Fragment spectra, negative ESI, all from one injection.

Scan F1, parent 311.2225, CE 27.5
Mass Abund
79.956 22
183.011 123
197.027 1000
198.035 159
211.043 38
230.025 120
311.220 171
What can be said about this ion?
Ion formula probably C18H31O4-.

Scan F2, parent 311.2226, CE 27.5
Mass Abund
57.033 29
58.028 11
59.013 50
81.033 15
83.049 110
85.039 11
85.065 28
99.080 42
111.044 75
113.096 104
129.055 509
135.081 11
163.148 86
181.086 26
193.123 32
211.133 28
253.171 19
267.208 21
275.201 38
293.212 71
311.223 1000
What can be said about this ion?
Ion formula probably C18H31O4-.

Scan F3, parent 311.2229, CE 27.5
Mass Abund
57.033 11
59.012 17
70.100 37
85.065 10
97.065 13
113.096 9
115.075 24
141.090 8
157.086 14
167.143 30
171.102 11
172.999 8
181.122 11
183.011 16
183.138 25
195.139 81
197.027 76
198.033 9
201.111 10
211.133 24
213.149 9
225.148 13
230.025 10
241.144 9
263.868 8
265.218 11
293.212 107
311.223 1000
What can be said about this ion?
Ion formula C18H31O4-; adduct and structure open.

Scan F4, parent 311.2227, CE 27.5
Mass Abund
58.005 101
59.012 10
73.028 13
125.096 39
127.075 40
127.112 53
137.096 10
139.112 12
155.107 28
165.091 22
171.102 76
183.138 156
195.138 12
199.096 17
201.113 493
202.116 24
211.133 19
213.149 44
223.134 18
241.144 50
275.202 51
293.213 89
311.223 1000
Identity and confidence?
Ion formula probably C18H31O4-. The call may need more than this one scan.

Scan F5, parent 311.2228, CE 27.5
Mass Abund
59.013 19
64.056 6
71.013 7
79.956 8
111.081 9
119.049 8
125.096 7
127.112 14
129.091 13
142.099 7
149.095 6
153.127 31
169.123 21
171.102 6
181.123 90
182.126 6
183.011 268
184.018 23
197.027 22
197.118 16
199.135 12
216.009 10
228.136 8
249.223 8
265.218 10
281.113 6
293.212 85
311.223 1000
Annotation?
Ion formula C18H31O4-; adduct and structure open.

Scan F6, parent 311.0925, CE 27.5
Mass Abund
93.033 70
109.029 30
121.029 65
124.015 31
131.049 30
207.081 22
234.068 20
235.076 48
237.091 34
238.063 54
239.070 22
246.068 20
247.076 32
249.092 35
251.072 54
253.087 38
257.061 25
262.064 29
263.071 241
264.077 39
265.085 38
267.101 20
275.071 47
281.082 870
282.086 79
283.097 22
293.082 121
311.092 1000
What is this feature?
C18H15O5-; most likely C18H16O5 as [M-H]-. No structure assigned.
Annotated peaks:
  311.092 precursor
  281.082 C17H13O4-
  275.071 C18H11O3-
  263.071 C17H11O3-
  253.087 C16H13O3-
  251.072 C16H11O3-
  249.092 C17H13O2-
  235.076 C16H11O2-

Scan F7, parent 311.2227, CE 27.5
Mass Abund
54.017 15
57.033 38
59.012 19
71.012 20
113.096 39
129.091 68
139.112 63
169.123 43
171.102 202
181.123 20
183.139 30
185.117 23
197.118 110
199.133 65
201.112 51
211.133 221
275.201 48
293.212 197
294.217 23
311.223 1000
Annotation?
Ion formula probably C18H31O4-. The call may need more than this one scan.

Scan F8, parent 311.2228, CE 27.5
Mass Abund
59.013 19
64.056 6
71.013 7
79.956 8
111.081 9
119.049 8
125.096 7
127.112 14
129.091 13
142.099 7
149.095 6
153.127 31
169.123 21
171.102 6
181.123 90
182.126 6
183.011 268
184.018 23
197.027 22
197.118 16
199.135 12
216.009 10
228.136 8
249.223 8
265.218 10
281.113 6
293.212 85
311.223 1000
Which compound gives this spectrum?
Ion formula C18H31O4-; adduct and structure open.

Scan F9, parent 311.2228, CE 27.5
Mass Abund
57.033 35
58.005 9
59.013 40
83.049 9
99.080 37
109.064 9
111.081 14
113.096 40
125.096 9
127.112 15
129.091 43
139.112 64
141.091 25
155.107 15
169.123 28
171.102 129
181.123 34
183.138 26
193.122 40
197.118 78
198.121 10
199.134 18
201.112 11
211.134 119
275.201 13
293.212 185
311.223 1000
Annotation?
Ion formula probably C18H31O4-. The call may need more than this one scan.

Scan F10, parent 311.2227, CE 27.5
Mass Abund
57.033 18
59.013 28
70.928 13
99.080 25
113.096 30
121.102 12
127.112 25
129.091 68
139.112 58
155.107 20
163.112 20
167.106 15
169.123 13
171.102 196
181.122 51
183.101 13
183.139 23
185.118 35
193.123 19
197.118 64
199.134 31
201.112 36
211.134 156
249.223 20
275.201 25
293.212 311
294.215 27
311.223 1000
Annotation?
Ion formula probably C18H31O4-. The call may need more than this one scan.

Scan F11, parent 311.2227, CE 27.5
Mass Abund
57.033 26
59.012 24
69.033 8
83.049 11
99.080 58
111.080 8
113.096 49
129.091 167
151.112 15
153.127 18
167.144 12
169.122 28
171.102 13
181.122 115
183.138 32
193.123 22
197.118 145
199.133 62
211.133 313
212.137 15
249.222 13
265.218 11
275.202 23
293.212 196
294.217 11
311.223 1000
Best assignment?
Ion formula probably C18H31O4-. The call may need more than this one scan.

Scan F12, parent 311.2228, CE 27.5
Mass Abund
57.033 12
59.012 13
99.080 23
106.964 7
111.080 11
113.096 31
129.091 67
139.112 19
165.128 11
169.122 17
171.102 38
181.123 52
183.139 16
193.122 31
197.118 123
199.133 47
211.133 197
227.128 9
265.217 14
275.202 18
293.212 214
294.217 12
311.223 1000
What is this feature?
Ion formula probably C18H31O4-. The call may need more than this one scan.

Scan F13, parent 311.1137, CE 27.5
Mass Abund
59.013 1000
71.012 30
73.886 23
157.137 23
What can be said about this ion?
C15H19O7-; most likely C15H20O7 as [M-H]-. No structure assigned.

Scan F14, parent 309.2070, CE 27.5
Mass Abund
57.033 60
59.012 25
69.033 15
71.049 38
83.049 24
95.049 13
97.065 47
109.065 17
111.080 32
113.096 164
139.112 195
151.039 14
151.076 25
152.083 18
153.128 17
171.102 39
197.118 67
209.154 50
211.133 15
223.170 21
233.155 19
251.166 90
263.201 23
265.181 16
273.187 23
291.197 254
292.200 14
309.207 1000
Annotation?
Ion formula C18H29O4-; adduct and structure open.

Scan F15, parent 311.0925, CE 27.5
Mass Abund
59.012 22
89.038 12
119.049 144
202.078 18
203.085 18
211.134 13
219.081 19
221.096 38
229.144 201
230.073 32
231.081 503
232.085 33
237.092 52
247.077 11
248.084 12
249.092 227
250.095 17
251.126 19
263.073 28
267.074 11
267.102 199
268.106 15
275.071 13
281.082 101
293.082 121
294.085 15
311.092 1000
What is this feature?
C18H15O5-; most likely C18H16O5 as [M-H]-. No structure assigned.

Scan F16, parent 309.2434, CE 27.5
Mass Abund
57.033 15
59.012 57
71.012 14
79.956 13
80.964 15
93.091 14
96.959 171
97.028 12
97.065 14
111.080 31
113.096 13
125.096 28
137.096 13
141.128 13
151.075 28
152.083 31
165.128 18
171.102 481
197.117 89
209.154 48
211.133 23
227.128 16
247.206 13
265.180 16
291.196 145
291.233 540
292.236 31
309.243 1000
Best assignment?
Ion formula probably C19H33O3-. The call may need more than this one scan.

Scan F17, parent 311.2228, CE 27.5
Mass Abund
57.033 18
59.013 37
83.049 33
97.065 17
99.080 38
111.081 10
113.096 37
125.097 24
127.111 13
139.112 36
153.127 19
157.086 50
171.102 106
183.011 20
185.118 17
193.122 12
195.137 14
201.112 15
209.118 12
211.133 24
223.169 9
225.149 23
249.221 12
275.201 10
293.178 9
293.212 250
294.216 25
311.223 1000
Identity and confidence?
Ion formula probably C18H31O4-. The call may need more than this one scan.

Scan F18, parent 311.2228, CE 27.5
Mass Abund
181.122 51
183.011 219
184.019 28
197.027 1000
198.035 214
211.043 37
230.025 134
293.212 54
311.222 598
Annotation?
Ion formula probably C18H31O4-.

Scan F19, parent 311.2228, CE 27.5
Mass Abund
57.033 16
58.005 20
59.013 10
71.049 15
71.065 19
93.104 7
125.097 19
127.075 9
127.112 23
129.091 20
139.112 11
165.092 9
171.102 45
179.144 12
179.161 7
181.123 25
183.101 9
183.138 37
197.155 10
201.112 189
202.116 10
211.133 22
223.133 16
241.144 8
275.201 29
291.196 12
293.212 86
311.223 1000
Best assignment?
Ion formula probably C18H31O4-. The call may need more than this one scan.

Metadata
Source given for the study: Cucurbita moschata
Instrument: Q Exactive
Title: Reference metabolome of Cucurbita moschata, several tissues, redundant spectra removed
